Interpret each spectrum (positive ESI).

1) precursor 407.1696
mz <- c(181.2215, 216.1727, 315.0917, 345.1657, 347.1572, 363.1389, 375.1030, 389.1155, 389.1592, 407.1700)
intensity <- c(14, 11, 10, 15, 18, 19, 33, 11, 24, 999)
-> Composition C21H27O8+; not identified further. A better scan would help confirm this. tR 5.3 min.

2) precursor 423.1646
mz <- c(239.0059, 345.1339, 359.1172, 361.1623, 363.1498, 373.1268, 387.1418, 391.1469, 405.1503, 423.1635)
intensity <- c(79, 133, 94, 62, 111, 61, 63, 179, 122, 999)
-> Tentative composition C21H27O9+. tR 5.1 min.

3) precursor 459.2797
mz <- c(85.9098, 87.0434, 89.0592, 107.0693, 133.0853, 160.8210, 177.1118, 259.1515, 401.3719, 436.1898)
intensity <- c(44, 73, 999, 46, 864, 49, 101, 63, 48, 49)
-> Tentatively decaethylene glycol, OCCOCCOCCOCCOCCOCCOCCOCCOCCOCCO (C20H42O11, [M+H]+). Likely class: Organooxygen compounds. tR 3.6 min.
Peak formulas, by exact mass: m/z 87.0434 C4H7O2+ | m/z 89.0592 C4H9O2+ | m/z 107.0693 C4H11O3+ | m/z 133.0853 C6H13O3+ | m/z 177.1118 C8H17O4+
Ranked candidates for C20H42O11 [M+H]+: 0.69 decaethylene glycol, OCCOCCOCCOCCOCCOCCOCCOCCOCCOCCO | 0.31 not listed

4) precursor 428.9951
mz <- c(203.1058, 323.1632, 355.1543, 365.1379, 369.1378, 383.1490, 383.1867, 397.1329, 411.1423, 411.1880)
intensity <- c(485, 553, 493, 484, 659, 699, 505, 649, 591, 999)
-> Unknown. tR 4.8 min.

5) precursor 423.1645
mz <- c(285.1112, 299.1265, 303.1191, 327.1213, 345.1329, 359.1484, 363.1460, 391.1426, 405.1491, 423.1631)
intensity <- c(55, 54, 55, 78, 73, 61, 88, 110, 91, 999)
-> Tentative composition C21H27O9+. tR 5.2 min.
Peak formulas, by exact mass: m/z 285.1112 C17H17O4+ | m/z 299.1265 C18H19O4+ | m/z 327.1213 C19H19O5+ | m/z 345.1329 C19H21O6+ | m/z 359.1484 C20H23O6+ | m/z 423.1631 precursor

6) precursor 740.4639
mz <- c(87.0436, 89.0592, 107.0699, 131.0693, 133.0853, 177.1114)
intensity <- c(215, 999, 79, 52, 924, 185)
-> Likely HO-PEG16-OH, OCCOCCOCCOCCOCCOCCOCCOCCOCCOCCOCCOCCOCCOCCOCCOCCO (C32H66O17, [M+NH4]+). tR 4.6 min.
Peak formulas, by exact mass: m/z 87.0436 C4H7O2+ | m/z 89.0592 C4H9O2+ (*CCOCCO) | m/z 107.0699 C4H11O3+ (*OCCOCCO) | m/z 131.0693 C6H11O3+ | m/z 133.0853 C6H13O3+ (*CCOCCOCCO) | m/z 177.1114 C8H17O4+ (*CCOCCOCCOCCO)
Ranked candidates for C32H66O17 [M+NH4]+: 0.84 HO-PEG16-OH, OCCOCCOCCOCCOCCOCCOCCOCCOCCOCCOCCOCCOCCOCCOCCOCCO | 0.16 not listed

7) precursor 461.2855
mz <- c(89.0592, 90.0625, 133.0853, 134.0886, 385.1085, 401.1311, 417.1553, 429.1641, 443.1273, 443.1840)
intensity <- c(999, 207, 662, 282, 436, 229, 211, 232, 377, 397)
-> Fragments with one fitting formula: 133.0853 C6H13O3+, 89.0592 C4H9O2+. tR 3.7 min.

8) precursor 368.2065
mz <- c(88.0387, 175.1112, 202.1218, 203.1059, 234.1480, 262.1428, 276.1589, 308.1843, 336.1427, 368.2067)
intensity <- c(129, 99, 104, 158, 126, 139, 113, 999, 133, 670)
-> C19H30NO6+; most likely C19H29NO6 as [M+H]+. No structure assigned. tR 5.4 min.
Peak formulas, by exact mass: m/z 88.0387 C3H6NO2+ | m/z 175.1112 C12H15O+ | m/z 202.1218 C13H16NO+ | m/z 203.1059 C13H15O2+ | m/z 234.1480 C14H20NO2+ | m/z 262.1428 C15H20NO3+ | m/z 276.1589 C16H22NO3+ | m/z 308.1843 C17H26NO4+ | m/z 368.2067 precursor

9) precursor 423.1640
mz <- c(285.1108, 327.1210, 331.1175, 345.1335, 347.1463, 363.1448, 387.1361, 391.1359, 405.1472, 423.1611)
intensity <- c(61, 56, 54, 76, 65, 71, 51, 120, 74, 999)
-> C21H27O9+; most likely C21H26O9 as [M+H]+. No structure assigned. tR 5.6 min.
Peak formulas, by exact mass: m/z 285.1108 C17H17O4+ | m/z 327.1210 C19H19O5+ | m/z 331.1175 C18H19O6+ | m/z 347.1463 C19H23O6+ | m/z 391.1359 C20H23O8+ | m/z 423.1611 precursor

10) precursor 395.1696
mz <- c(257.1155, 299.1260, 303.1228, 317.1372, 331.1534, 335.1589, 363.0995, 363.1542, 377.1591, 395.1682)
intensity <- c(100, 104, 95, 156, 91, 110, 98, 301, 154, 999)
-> C20H27O8+; most likely C20H26O8 as [M+H]+. No structure assigned. tR 5.3 min.

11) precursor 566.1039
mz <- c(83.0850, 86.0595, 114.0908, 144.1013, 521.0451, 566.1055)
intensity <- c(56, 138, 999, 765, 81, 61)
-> Fragments with one fitting formula: 144.1013 C7H14NO2+, 114.0908 C6H12NO+, 86.0595 C4H8NO+, 83.0850 C6H11+. tR 5.5 min.

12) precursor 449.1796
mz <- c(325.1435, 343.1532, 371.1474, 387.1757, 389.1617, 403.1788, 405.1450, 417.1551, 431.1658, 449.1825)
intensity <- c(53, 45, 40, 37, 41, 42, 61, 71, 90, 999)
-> Not annotated. tR 5.6 min.

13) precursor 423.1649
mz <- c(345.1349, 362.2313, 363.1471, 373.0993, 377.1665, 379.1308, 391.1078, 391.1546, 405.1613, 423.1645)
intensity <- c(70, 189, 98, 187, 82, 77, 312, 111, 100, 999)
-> Composition C21H27O9+; not identified further. A better scan would help confirm this. tR 4.7 min.

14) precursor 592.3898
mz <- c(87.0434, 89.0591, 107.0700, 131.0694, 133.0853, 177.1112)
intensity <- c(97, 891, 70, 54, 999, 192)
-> C26H58NO13+; most likely C26H54O13 as [M+NH4]+. No structure assigned. tR 4.0 min.
Peak formulas, by exact mass: m/z 87.0434 C4H7O2+ | m/z 89.0591 C4H9O2+ | m/z 107.0700 C4H11O3+ | m/z 131.0694 C6H11O3+ | m/z 133.0853 C6H13O3+ | m/z 177.1112 C8H17O4+
Ranked candidates for C26H54O13 [M+NH4]+: 0.43 CCOCCOCCOCCOCCOCCOCCOCCOCCOCCOCCOCCOCCO | 0.05 OCCOCCOCCOCCOCCOCCCCOCCOCCOCCOCCOCCOCCO | 0.52 not listed

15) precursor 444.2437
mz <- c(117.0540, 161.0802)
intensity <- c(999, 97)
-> C18H38NO11+; most likely C18H34O11 as [M+NH4]+. No structure assigned. tR 4.7 min.
Peak formulas, by exact mass: m/z 117.0540 C5H9O3+ | m/z 161.0802 C7H13O4+
Ranked candidates for C18H34O11 [M+NH4]+: 0.45 COC(=O)COCCOCCOCCOCCOCCOCCOCC(=O)OC | 0.16 O=C(O)CCOCCOCCOCCOCCOCCOCCOCCC(=O)O | 0.39 not listed

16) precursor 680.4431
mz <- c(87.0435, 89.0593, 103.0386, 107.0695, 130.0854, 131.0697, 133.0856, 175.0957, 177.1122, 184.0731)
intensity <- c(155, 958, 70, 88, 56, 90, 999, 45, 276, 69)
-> C30H66NO15+; most likely C30H62O15 as [M+NH4]+. No structure assigned. tR 4.3 min.
Peak formulas, by exact mass: m/z 87.0435 C4H7O2+ | m/z 89.0593 C4H9O2+ | m/z 103.0386 C4H7O3+ | m/z 107.0695 C4H11O3+ | m/z 131.0697 C6H11O3+ | m/z 133.0856 C6H13O3+ | m/z 175.0957 C8H15O4+ | m/z 177.1122 C8H17O4+
Ranked candidates for C30H62O15 [M+NH4]+: 0.43 CCOCCOCCOCCOCCOCCOCCOCCOCCOCCOCCOCCOCCOCCOCCO | 0.17 OCCOCCOCCOCCOCCOCCOCCCCOCCOCCOCCOCCOCCOCCOCCO | 0.40 not listed

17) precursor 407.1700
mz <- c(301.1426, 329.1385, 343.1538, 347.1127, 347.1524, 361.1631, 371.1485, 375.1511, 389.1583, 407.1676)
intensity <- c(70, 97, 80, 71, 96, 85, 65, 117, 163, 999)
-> C21H27O8+; most likely C21H26O8 as [M+H]+. No structure assigned. tR 5.1 min.
Peak formulas, by exact mass: m/z 301.1426 C18H21O4+ | m/z 343.1538 C20H23O5+ | m/z 361.1631 C20H25O6+ | m/z 371.1485 C21H23O6+ | m/z 389.1583 C21H25O7+ | m/z 407.1676 precursor

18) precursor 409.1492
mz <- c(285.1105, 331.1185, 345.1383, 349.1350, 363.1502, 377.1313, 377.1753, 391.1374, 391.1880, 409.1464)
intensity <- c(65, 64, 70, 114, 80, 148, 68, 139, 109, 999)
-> Tentative composition C20H25O9+. tR 4.4 min.

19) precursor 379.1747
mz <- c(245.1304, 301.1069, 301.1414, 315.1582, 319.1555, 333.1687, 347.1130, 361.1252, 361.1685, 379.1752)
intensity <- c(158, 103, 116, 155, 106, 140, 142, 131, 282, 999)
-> C20H27O7+; most likely C20H26O7 as [M+H]+. No structure assigned. tR 5.3 min.

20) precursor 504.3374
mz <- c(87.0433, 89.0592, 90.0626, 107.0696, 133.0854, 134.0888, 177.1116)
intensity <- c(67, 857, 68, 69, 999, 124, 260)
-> Tentatively CCOCCOCCOCCOCCOCCOCCOCCOCCOCCOCCO (C22H46O11, [M+NH4]+). tR 3.6 min.
Peak formulas, by exact mass: m/z 87.0433 C4H7O2+ | m/z 89.0592 C4H9O2+ | m/z 107.0696 C4H11O3+ | m/z 133.0854 C6H13O3+ | m/z 177.1116 C8H17O4+
Ranked candidates for C22H46O11 [M+NH4]+: 0.63 CCOCCOCCOCCOCCOCCOCCOCCOCCOCCOCCO | 0.03 OCCOCCOCCOCCOCCCCOCCOCCOCCOCCOCCO | 0.34 not listed

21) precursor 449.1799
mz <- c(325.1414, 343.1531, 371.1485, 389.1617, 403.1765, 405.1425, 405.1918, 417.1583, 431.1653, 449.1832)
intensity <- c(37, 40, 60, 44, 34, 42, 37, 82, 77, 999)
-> No confident match or formula. tR 5.6 min.

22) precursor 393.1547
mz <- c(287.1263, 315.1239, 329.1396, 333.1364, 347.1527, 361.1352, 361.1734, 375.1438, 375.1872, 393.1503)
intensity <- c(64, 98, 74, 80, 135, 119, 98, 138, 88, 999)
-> Neutral losses: H2O to 375.1438. tR 4.9 min.

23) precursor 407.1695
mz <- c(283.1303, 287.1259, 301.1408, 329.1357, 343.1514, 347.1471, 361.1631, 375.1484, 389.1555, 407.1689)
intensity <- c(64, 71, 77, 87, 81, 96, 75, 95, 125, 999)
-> C21H27O8+; most likely C21H26O8 as [M+H]+. No structure assigned. tR 5.5 min.
Peak formulas, by exact mass: m/z 287.1259 C17H19O4+ | m/z 329.1357 C19H21O5+ | m/z 343.1514 C20H23O5+ | m/z 347.1471 C19H23O6+ | m/z 361.1631 C20H25O6+ | m/z 407.1689 precursor

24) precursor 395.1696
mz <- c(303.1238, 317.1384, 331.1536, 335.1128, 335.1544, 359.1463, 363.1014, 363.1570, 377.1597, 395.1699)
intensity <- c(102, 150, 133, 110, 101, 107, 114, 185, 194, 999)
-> C20H27O8+; most likely C20H26O8 as [M+H]+. No structure assigned. tR 5.0 min.

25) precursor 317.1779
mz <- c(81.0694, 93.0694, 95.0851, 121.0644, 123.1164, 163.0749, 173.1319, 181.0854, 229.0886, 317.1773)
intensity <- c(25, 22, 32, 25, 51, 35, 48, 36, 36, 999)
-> Tentative composition C16H29O4S+. Another ion of the same compound would help confirm this. tR 3.8 min.
Peak formulas, by exact mass: m/z 81.0694 C6H9+ | m/z 93.0694 C7H9+ | m/z 95.0851 C7H11+ | m/z 121.0644 C8H9O+ | m/z 123.1164 C9H15+ | m/z 163.0749 C10H11O2+ | m/z 173.1319 C13H17+ | m/z 181.0854 C10H13O3+ | m/z 229.0886 C11H17O3S+ | m/z 317.1773 precursor

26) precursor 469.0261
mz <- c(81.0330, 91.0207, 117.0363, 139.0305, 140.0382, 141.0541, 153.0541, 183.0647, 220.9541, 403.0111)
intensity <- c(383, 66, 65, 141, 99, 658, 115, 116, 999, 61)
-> Fragments with one fitting formula: 153.0541 C8H9O3+, 141.0541 C7H9O3+, 81.0330 C5H5O+. tR 5.4 min.

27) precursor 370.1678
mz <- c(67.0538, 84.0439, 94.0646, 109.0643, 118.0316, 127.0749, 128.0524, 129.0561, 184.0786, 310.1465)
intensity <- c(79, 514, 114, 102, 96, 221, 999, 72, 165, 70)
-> C18H28NO5S+; most likely C18H27NO5S as [M+H]+. No structure assigned. tR 5.3 min.
Peak formulas, by exact mass: m/z 67.0538 C5H7+ | m/z 84.0439 C4H6NO+ | m/z 94.0646 C6H8N+ | m/z 109.0643 C7H9O+ | m/z 118.0316 C4H8NOS+ | m/z 127.0749 C7H11O2+ | m/z 128.0524 C6H10NS+ | m/z 184.0786 C9H14NOS+ | m/z 310.1465 C16H24NO3S+

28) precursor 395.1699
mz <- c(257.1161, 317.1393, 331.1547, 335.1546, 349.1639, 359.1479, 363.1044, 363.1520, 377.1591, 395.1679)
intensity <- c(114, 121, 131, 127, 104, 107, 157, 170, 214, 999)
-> C20H27O8+; most likely C20H26O8 as [M+H]+. No structure assigned. tR 5.1 min.

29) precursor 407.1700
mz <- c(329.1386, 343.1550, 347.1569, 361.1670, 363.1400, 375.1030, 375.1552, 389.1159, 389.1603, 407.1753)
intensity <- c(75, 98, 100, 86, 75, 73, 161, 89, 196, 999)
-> Unknown. tR 4.8 min.

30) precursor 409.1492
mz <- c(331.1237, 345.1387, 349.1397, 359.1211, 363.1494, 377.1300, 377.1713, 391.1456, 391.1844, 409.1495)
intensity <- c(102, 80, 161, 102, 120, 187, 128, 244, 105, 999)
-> Tentative composition C20H25O9+. tR 4.0 min.

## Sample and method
Source given for the study: environmental samples
Mass spectrometer: LTQ Orbitrap Elite
Latitude and longitude as deposited: 32.63 N, 117.14 W
Material: seawater or river water
Setting: surf zone
Method: LC-MS/MS positive mode, LTQ Orbitrap Elite
Extract: PPL solid-phase extraction
Data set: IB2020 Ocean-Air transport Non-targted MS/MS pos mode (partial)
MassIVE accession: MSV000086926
